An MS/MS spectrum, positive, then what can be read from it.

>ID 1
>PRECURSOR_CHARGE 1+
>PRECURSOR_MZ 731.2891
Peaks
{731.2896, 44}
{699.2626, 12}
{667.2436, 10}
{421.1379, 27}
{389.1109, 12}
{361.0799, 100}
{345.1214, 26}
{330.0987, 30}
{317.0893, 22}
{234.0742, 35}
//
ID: Neutral losses: CH4O to 699.2626. Retention 210 s.

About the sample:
Species: Cucumis melo (melon)
MS platform: Q Exactive
Sample metadata: time: 5 days; treatment: co-inoculation Pseudomonas chlororaphis 1606 + Bacillus subtilis 3610; material: leaves
Data set: bacterized leaves
